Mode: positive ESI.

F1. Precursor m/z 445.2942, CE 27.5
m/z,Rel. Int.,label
57.071,0.18,C4H9+
69.071,0.64,C5H9+
123.117,0.09,C9H15+
135.117,0.10,C10H15+
165.055,0.35,C9H9O3+
167.070,0.11,C9H11O3+
177.054,0.08,C10H9O3+
177.091,0.11,C11H13O2+
203.070,0.09,C12H11O3+
219.101,0.80,C13H15O3+
221.117,0.14,C13H17O3+
237.112,1.00,C13H17O4+
257.117,0.10,C16H17O3+ (C11H24O2 lost)
287.164,0.39,C18H23O3+ (C9H18O2 lost)
305.174,0.14,C18H25O4+ (C9H16O lost)
343.226,0.20,C22H31O3+ (C5H10O2 lost)
359.221,0.58,C22H31O4+ (C5H10O lost)
377.232,0.37,C22H33O5+ (C5H8 lost)
What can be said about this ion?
[M+H]+ of C27H40O5; a weak lead is C=C(C)C1CCC(C)(O)C1CC1=C(O)C(C)(CC=C(C)C)C(=O)C(C(=O)C(C)CC)=C1O or something close to it. (p = 0.50).
Ranked candidates for C27H40O5 [M+H]+: C=C(C)C1CCC(C)(O)C1CC1=C(O)C(C)(CC=C(C)C)C(=O)C(C(=O)C(C)CC)=C1O, p=19%; CCC(C)C(=O)C1=C(O)C2=C(OC(C)(C)C3CCC(C)(O)C3C2)C(C)(CC=C(C)C)C1=O, p=10%; CCC(C)C(=O)C1=C(O)C(C)=C2OC(C(C)(O)CCC=C(C)C)CC2(CC=C(C)C)C1=O, p=4%; C=C(C)C1CCC(C)(O)C1CC1=C(O)C(C)(CC=C(C)C)C(=O)C(C(=O)CC(C)C)=C1O, p=4%; something else, p=63%

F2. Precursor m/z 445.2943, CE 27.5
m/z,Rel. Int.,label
57.071,0.49,C4H9+
69.071,0.12,C5H9+
81.071,0.22,C6H9+
83.050,0.25,C5H7O+
85.065,0.30,C5H9O+
95.086,0.13,C7H11+
105.070,0.14,C8H9+
123.117,0.89,C9H15+
135.117,0.12,C10H15+
137.060,0.34,C8H9O2+
165.055,0.14,C9H9O3+
221.117,0.46,C13H17O3+
223.095,0.11,
343.227,1.00,C22H31O3+ (C5H10O2 lost)
359.185,0.25,C21H27O5+ (C6H14 lost)
361.237,0.20,C22H33O4+ (C5H8O lost)
377.196,0.19,
427.287,0.74,
Best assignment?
Ion C27H41O5+, likely [M+H]+ of C27H40O5; structure open. (p = 0.89).

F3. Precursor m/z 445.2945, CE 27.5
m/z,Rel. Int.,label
57.071,0.78,C4H9+
69.071,0.39,C5H9+
81.070,0.19,C6H9+
83.050,0.21,C5H7O+
105.070,0.15,C8H9+
107.086,0.15,C8H11+
123.117,0.75,C9H15+
137.060,0.25,C8H9O2+
165.054,0.17,C9H9O3+
205.086,0.23,C12H13O3+
221.117,0.42,C13H17O3+
223.096,0.25,C12H15O4+
325.180,0.32,
343.189,0.70,
343.227,1.00,C22H31O3+ (C5H10O2 lost)
361.237,0.26,C22H33O4+ (C5H8O lost)
427.286,0.62,C27H39O4+ (H2O lost)
445.297,0.30,precursor
Best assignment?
Ion C27H41O5+, likely [M+H]+ of C27H40O5; structure open. (p = 0.88).

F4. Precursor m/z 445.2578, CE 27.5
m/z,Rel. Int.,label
69.071,0.24,C5H9+
95.086,0.08,C7H11+
105.070,0.08,C8H9+
107.086,0.09,C8H11+
133.101,0.09,C10H13+
173.096,0.05,C12H13O+
205.086,0.25,C12H13O3+
223.096,0.31,C12H15O4+
249.112,0.05,C14H17O4+ (C12H20O2 lost)
265.122,0.05,
307.169,0.14,
325.179,0.41,C21H25O3+ (C5H12O3 lost)
337.180,0.09,
343.190,1.00,C21H27O4+ (C5H10O2 lost)
375.232,0.11,
377.194,0.17,
393.241,0.05,
411.253,0.07,
What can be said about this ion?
Ion C26H37O6+, likely [M+H]+ of C26H36O6; structure open. (p = 0.83).

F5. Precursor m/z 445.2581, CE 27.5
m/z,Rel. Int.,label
57.071,0.19,C4H9+
69.071,0.43,C5H9+
95.086,0.11,C7H11+
107.086,0.15,C8H11+
123.117,0.20,C9H15+
133.101,0.13,C10H13+
191.070,0.09,C11H11O3+
205.086,0.27,C12H13O3+
221.117,0.12,C13H17O3+
223.096,0.36,C12H15O4+
307.171,0.13,
323.164,0.15,
325.179,0.44,C21H25O3+ (C5H12O3 lost)
343.190,1.00,C21H27O4+ (C5H10O2 lost)
343.228,0.24,C22H31O3+ (C4H6O3 lost)
375.232,0.11,
411.254,0.12,
427.292,0.12,
What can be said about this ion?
Ion C26H37O6+, likely [M+H]+ of C26H36O6; structure open. (p = 0.80).

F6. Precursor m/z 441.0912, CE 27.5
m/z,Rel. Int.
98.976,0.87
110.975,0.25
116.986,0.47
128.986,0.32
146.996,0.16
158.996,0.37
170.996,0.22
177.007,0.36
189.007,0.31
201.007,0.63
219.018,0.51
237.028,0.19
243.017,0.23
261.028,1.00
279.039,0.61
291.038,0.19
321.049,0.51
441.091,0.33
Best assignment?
Likely metal adduct ion. (p = 0.61).

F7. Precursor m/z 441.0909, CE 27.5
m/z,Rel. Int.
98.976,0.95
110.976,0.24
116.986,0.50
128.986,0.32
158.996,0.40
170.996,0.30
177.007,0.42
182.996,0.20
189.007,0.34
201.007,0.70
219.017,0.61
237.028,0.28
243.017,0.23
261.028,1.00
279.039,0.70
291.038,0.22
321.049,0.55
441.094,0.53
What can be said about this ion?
Likely metal adduct ion. (p = 0.61).

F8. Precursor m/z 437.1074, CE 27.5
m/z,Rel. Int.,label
69.034,0.32,C4H5O+
97.029,0.42,C5H5O2+
115.039,0.32,C5H7O3+
121.029,0.15,C7H5O2+
127.039,0.11,C6H7O3+
137.023,0.43,C7H5O3+
153.018,1.00,C7H5O4+
165.018,0.21,C8H5O4+
203.033,0.14,C11H7O4+
215.034,0.09,C12H7O4+
231.029,0.33,C12H7O5+
249.039,0.11,C12H9O6+ (C8H12O5 lost)
263.055,0.75,C13H11O6+ (C7H10O5 lost)
273.039,0.10,C14H9O6+ (C6H12O5 lost)
275.055,0.36,C14H11O6+ (C6H10O5 lost)
341.065,0.84,C18H13O7+ (C2H8O4 lost)
359.077,0.14,C18H15O8+ (C2H6O3 lost)
401.087,0.10,C20H17O9+ (2 H2O lost)
Which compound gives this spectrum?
[M+H]+ of C20H20O11; a weak lead is CC(=O)OC1COC(Oc2cc(O)cc(O)c2C(=O)c2cc(O)cc(O)c2)C(O)C1O or something close to it. Likely class: Organooxygen compounds. (p = 0.51).

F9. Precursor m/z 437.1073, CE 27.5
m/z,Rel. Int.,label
69.034,0.32,C4H5O+
85.029,0.11,C4H5O2+
97.029,0.55,C5H5O2+
115.039,0.37,C5H7O3+
121.029,0.11,C7H5O2+
127.039,0.12,C6H7O3+
137.023,0.45,C7H5O3+
153.018,1.00,C7H5O4+
157.049,0.13,C7H9O4+
165.018,0.17,C8H5O4+
175.060,0.15,C7H11O5+
203.034,0.21,C11H7O4+
231.029,0.26,C12H7O5+
249.039,0.11,C12H9O6+ (C8H12O5 lost)
263.055,0.80,C13H11O6+ (C7H10O5 lost)
275.055,0.26,C14H11O6+ (C6H10O5 lost)
341.065,0.94,C18H13O7+ (C2H8O4 lost)
359.076,0.14,C18H15O8+ (C2H6O3 lost)
Annotation?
[M+H]+ of C20H20O11; a weak lead is CC(=O)OC1COC(Oc2cc(O)cc(O)c2C(=O)c2cc(O)cc(O)c2)C(O)C1O or something close to it. Likely class: Organooxygen compounds. (p = 0.51).

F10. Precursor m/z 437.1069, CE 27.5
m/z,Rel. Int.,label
100.112,0.17,
245.044,0.11,C13H9O5+ (C7H12O6 lost)
272.031,0.12,C14H8O6+•
273.039,0.13,C14H9O6+ (C6H12O5 lost)
275.055,0.10,C14H11O6+ (C6H10O5 lost)
287.055,1.00,C15H11O6+ (C5H10O5 lost)
288.062,0.23,
299.055,0.19,C16H11O6+ (C4H10O5 lost)
301.071,0.13,C16H13O6+ (C4H8O5 lost)
302.042,0.13,C15H10O7+•
317.065,0.93,C16H13O7+ (C4H8O4 lost)
327.086,0.19,C18H15O6+ (C2H6O5 lost)
341.065,0.40,C18H13O7+ (C2H8O4 lost)
371.076,0.19,C19H15O8+ (CH6O3 lost)
383.076,0.14,C20H15O8+ (3 H2O lost)
401.086,0.32,C20H17O9+ (2 H2O lost)
419.097,0.49,C20H19O10+ (H2O lost)
437.107,0.86,precursor
What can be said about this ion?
[M+H]+ of C20H20O11; a weak lead is COc1cc2c(=O)c3c(O)cc(O)c(C4OC(CO)C(O)C(O)C4O)c3oc2cc1O or something close to it. Likely class: Benzopyrans. (p = 0.51).

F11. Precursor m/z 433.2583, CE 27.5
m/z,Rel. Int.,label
55.055,0.11,C4H7+
67.055,0.19,C5H7+
79.055,0.19,C6H7+
81.070,0.19,C6H9+
91.055,0.17,C7H7+
93.070,0.21,C7H9+
95.050,0.11,C6H7O+
95.086,0.12,C7H11+
105.070,0.14,C8H9+
107.086,0.13,C8H11+
109.101,0.09,C8H13+
121.101,0.16,C9H13+
131.085,0.10,C10H11+
249.185,0.12,C16H25O2+ (C9H12O4 lost)
271.060,0.09,
341.208,0.24,
415.246,0.23,
433.258,1.00,precursor
Annotation?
Ion formula C25H37O6+; adduct and structure open. (p = 1.00).

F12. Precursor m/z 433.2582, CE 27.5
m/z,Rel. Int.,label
69.071,0.34,C5H9+
81.070,0.11,C6H9+
105.034,0.19,C7H5O+
123.117,0.19,C9H15+
135.080,0.19,C9H11O+
161.060,0.12,C10H9O2+
167.034,0.49,C8H7O4+
189.017,0.11,
189.055,0.14,C11H9O3+
207.065,0.58,C11H11O4+
223.096,0.27,C12H15O4+
225.076,0.76,C11H13O5+
231.065,0.38,C13H11O4+
249.076,0.24,C13H13O5+ (C12H24O lost)
289.143,0.29,C17H21O4+ (C8H16O2 lost)
309.112,1.00,
347.181,0.23,
365.173,0.23,
Annotation?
Ion C25H37O6+, likely [M+H]+ of C25H36O6; structure open. (p = 0.82).

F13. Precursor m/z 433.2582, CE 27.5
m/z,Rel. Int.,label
67.055,0.21,C5H7+
81.070,0.12,C6H9+
83.050,0.17,C5H7O+
93.070,0.13,C7H9+
95.086,0.20,C7H11+
105.070,0.07,C8H9+
107.086,0.10,C8H11+
109.101,0.44,C8H13+
119.086,0.21,C9H11+
121.101,0.14,C9H13+
137.096,0.08,C9H13O+
145.101,0.09,C11H13+
147.117,0.10,C11H15+
311.200,0.09,C21H27O2+ (C4H10O4 lost)
329.211,0.28,C21H29O3+ (C4H8O3 lost)
381.242,0.22,
399.253,1.00,
433.253,0.07,
Identity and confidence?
Ion formula probably C25H37O6+. (p = 0.84).
Ranked candidates for C25H36O6 [M+H]+: CC(C)=CCC12CC3C(CC(C(C)(C)OO)C3(C)C)(C(=O)C(C(=O)C(C)C)=C1O)C2=O, p=16%; something else, p=84%

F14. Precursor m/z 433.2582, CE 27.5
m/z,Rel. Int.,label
69.071,0.34,C5H9+
81.070,0.11,C6H9+
105.034,0.19,C7H5O+
123.117,0.19,C9H15+
135.080,0.19,C9H11O+
161.060,0.12,C10H9O2+
167.034,0.49,C8H7O4+
189.017,0.11,
189.055,0.14,C11H9O3+
207.065,0.58,C11H11O4+
223.096,0.27,C12H15O4+
225.076,0.76,C11H13O5+
231.065,0.38,C13H11O4+
249.076,0.24,C13H13O5+ (C12H24O lost)
289.143,0.29,C17H21O4+ (C8H16O2 lost)
309.112,1.00,
347.181,0.23,
365.173,0.23,
Identity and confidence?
Ion C25H37O6+, likely [M+H]+ of C25H36O6; structure open. (p = 0.82).

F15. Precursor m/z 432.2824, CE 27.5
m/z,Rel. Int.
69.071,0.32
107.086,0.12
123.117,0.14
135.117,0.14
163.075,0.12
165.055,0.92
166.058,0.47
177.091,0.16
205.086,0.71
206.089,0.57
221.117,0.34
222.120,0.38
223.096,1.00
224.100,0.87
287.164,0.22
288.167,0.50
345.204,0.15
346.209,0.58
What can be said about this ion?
By mass alone: 135.117 C10H15+, 123.117 C9H15+, 107.086 C8H11+, 69.071 C5H9+. No formula scored well. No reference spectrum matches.

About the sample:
Organism listed for the study: Hypericum longistylum
Instrument: Q Exactive
Dataset: Reference metabolome of Hypericum longistylum, several tissues, redundant spectra removed
